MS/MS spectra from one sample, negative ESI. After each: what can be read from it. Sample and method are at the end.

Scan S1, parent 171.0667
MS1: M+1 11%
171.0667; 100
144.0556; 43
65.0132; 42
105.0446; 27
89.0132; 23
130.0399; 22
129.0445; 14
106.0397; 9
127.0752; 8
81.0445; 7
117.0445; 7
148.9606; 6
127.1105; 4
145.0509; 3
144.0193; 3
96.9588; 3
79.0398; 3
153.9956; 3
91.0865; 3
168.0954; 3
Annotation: Ion formula probably C9H7N4-. The call may need more than this one scan. Elutes at 19.8 min. Energy setting: 35.

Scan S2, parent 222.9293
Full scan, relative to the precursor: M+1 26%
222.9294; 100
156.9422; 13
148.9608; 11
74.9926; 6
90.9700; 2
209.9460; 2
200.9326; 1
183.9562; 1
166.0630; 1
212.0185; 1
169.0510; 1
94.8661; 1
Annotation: Reads as inorganic or metal-containing ion. Elutes at 20.1 min. Energy setting: 35.

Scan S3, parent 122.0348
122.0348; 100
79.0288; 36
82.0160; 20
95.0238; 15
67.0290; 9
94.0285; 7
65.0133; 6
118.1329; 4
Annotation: Precursor loses HCN to 95.0238, HNCO to 79.0288. Elutes at 19.6 min. Energy setting: 35.

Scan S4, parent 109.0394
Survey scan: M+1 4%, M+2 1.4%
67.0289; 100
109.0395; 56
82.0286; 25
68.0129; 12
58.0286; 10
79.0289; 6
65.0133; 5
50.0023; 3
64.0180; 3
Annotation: Precursor loses HCN to 82.0286, C2H2O to 67.0289. Elutes at 20.1 min. Energy setting: 35.

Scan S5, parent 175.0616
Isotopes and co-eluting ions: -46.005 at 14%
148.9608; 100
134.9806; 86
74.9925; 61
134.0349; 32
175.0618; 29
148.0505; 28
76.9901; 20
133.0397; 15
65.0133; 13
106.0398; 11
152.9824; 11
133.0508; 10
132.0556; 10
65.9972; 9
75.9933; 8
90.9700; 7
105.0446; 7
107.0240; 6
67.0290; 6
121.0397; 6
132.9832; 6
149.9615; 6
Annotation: Ion formula probably C7H11O5-. Much of the strong signal is not assigned to this ion. Elutes at 20.2 min. Energy setting: 35.

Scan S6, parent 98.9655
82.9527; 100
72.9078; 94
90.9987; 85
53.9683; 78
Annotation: Reads as inorganic or metal-containing ion. Elutes at 20.0 min. Energy setting: 35.

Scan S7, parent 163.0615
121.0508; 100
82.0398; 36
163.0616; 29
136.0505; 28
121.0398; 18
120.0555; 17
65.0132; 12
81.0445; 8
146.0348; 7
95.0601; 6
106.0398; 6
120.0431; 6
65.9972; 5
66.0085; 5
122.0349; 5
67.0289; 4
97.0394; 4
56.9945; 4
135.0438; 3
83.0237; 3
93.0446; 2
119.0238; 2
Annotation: Ion formula probably C7H7N4O-. The call may need more than this one scan. Elutes at 19.9 min. Energy setting: 35.

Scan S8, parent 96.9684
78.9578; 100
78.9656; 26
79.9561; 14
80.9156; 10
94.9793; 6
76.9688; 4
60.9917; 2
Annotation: Reads as inorganic or metal-containing ion. Elutes at 19.8 min. Energy setting: 35.

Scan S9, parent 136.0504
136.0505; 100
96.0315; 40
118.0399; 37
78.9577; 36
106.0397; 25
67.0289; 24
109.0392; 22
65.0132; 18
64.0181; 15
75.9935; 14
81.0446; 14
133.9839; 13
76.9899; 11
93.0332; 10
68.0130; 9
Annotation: Precursor loses H2O to 118.0399, HCN to 109.0392, CH2O to 106.0397. Elutes at 19.7 min. Energy setting: 35.

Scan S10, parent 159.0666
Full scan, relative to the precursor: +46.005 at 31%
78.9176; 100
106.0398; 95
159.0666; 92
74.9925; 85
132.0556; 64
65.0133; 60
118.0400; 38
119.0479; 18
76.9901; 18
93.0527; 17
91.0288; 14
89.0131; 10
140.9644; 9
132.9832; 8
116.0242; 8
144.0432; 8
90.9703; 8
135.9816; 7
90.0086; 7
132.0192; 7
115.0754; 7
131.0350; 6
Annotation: Ion formula probably C8H7N4-. The call may need more than this one scan. Elutes at 19.6 min. Energy setting: 35.

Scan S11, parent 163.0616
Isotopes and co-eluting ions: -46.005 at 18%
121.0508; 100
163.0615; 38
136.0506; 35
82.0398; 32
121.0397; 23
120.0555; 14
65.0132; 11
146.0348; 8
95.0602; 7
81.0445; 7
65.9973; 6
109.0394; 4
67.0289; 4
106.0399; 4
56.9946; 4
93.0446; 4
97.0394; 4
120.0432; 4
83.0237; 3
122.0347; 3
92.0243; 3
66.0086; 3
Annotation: Ion formula probably C7H7N4O-. This ion alone may not settle the call. Elutes at 19.7 min. Energy setting: 35.

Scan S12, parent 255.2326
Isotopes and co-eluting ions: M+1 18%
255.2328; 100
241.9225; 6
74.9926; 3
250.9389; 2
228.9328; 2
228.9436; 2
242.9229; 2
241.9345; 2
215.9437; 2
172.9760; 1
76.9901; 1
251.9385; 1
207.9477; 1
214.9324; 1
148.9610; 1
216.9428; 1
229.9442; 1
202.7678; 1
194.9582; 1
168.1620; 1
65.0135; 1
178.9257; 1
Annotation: Composition C16H31O2-; not identified further. Elutes at 20.0 min. Energy setting: 35.

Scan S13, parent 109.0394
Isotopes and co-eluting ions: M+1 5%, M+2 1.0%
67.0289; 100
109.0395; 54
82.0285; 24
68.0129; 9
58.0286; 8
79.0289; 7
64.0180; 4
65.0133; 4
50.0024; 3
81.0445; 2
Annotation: Precursor loses HCN to 82.0285, C2H2O to 67.0289. Elutes at 19.7 min. Energy setting: 35.

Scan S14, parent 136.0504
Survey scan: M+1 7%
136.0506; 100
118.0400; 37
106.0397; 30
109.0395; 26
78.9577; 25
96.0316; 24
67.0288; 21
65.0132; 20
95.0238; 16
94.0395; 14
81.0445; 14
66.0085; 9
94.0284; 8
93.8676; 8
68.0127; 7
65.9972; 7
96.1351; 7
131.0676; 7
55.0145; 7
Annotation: Precursor loses H2O to 118.0400, HCN to 109.0395, CH2O to 106.0397, C2H2O to 94.0395. Elutes at 20.1 min. Energy setting: 35.

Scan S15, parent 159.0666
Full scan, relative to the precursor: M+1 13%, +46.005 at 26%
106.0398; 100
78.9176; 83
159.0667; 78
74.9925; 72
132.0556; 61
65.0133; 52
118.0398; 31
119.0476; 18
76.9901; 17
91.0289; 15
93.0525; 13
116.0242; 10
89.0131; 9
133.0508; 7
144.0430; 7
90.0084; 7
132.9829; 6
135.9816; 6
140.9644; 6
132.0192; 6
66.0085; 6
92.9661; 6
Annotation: Ion formula probably C8H7N4-. The call may need more than this one scan. Elutes at 20.0 min. Energy setting: 35.

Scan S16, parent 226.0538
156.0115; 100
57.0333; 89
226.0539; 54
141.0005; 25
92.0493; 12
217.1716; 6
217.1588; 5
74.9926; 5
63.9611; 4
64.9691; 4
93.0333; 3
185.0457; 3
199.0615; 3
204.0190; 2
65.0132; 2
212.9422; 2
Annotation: Ion formula probably C10H12NO3S-. The call may need more than this one scan. Elutes at 20.0 min. Energy setting: 35.

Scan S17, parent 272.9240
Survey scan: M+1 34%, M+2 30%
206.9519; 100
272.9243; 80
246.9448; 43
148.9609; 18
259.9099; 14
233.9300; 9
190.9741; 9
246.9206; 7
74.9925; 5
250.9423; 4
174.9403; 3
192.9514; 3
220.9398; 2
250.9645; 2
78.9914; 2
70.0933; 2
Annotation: Reads as inorganic or metal-containing ion. Elutes at 20.0 min. Energy setting: 35.

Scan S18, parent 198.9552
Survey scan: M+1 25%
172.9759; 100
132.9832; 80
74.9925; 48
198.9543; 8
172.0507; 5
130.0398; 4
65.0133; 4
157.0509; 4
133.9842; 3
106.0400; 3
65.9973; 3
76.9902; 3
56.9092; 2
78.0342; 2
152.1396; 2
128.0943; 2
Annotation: Reads as inorganic or metal-containing ion. Elutes at 19.7 min. Energy setting: 35.

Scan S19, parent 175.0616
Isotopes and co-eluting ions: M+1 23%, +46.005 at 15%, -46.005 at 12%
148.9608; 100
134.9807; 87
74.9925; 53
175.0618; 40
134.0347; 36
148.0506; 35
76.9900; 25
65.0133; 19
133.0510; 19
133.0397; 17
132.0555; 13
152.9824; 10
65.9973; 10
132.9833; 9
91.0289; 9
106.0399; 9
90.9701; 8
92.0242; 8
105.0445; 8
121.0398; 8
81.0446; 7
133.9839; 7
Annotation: Precursor loses HCN to 148.0506, C2H2O to 133.0510, HNCO to 132.0555. Elutes at 19.8 min. Energy setting: 35.

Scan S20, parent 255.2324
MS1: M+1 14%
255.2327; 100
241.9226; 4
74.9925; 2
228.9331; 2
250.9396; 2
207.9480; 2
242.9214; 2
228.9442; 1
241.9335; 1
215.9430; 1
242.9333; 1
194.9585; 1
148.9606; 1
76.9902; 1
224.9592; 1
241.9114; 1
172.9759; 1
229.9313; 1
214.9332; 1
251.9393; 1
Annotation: Composition C16H31O2-; not identified further. Elutes at 19.5 min. Energy setting: 35.

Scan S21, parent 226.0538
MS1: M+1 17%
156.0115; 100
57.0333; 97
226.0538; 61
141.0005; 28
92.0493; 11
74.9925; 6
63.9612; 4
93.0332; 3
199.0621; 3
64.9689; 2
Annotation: Ion formula probably C10H12NO3S-. The call may need more than this one scan. Elutes at 20.2 min. Energy setting: 35.

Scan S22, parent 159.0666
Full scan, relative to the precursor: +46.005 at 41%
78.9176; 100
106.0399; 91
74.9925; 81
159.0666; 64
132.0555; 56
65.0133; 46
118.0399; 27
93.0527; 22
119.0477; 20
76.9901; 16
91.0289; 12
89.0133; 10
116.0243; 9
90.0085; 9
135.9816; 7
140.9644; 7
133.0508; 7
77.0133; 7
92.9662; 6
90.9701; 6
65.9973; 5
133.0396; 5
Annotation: Ion formula probably C8H7N4-. The call may need more than this one scan. Elutes at 20.2 min. Energy setting: 35.

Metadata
Instrument: Q Exactive
Preparation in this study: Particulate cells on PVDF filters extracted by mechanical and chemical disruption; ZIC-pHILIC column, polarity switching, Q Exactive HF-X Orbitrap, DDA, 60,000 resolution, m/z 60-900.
Method: HILIC negative mode DDA
Run type: pooled QC
Sample metadata: chromatography: HILIC; SeQuant ZIC- pHILIC (150 x 2.1mm,5um); material: Marine particulate matter
Title: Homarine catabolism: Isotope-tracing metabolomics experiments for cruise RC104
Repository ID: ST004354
